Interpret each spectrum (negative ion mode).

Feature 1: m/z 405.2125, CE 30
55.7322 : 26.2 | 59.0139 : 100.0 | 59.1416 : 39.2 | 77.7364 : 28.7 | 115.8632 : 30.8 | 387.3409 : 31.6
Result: Ion formula probably C19H33O9-. Some main peaks are unassigned, so the spectrum may be mixed. The spectrum may be mixed. Eluted at 15.8 min.

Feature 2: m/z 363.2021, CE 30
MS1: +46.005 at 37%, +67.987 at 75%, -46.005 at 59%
59.0139 : 100.0 = C2H3O2- | 97.0661 : 54.1 = C6H9O- | 99.9371 : 45.0 | 106.9105 : 42.9 | 113.0612 : 44.7 = C6H9O2- | 115.0020 : 43.3 | 290.1143 : 49.2
Result: Ion formula C17H31O8-; adduct and structure open. This scan alone may not settle the call. Estimated probability 0.94. Eluted at 15.8 min.

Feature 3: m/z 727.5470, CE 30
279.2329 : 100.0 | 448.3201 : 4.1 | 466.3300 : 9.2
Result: A weak lead: PE O-36:3, C41H78NO7P, [M-H]-. What was isolated is the M+1 isotope of that ion. Estimated probability 0.65. Eluted at 15.8 min.

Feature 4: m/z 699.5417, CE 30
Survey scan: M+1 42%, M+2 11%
107.1192 : 7.6 | 122.5256 : 8.7 | 255.2330 : 100.0 = C16H31O2- | 256.2360 : 59.8
Result: Ion formula probably C40H75O9-. This scan alone may not settle the call. Estimated probability 0.85. Eluted at 15.8 min.

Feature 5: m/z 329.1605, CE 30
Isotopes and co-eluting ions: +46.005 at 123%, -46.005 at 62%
51.1124 : 23.0 | 54.4199 : 24.0 | 59.0137 : 100.0 = C2H3O2- | 78.4070 : 21.9 | 80.5167 : 22.9 | 143.0721 : 37.0 = C7H11O3- loss of C9H14O4 | 329.1588 : 54.3 = C16H25O7- (precursor)
Result: Ion formula probably C16H25O7-. This scan alone may not settle the call. Estimated probability 0.89. Eluted at 15.8 min.

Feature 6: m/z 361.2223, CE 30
59.0139 : 100.0 = C2H3O2- | 73.0295 : 16.9 = C3H5O2- | 99.0456 : 21.8 = C5H7O2- | 168.1360 : 14.8 | 301.1632 : 16.2
Result: Ion formula probably C18H33O7-. Estimated probability 0.85. The spectrum may be mixed. Eluted at 15.8 min.
Candidates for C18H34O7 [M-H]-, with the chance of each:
  bhas#20, CC(CCCCCCCC(O)CC(=O)O)OC1OC(C)C(O)CC1O, p=9%
  bhos#20, CC1OC(OCCCCCCCCCC(O)CC(=O)O)C(O)CC1O, p=4%
  something else, p=87%

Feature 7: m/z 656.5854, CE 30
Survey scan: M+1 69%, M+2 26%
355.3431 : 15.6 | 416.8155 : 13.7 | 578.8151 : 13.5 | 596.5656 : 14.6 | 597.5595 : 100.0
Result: Likely inorganic or metal-containing ion. Estimated probability 0.65. Eluted at 15.8 min.

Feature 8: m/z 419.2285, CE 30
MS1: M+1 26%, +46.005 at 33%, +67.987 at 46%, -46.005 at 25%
59.0139 : 100.0 = C2H3O2- | 61.9177 : 24.3 | 97.0661 : 35.1 = C6H9O- | 113.0613 : 26.0 = C6H9O2- | 153.8107 : 26.9
Result: Ion formula C20H35O9-; adduct and structure open. This scan alone may not settle the call. Estimated probability 0.92. Eluted at 15.8 min.

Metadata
Mass spectrometer: Thermo Orbitrap ID-X Tribrid
Sample: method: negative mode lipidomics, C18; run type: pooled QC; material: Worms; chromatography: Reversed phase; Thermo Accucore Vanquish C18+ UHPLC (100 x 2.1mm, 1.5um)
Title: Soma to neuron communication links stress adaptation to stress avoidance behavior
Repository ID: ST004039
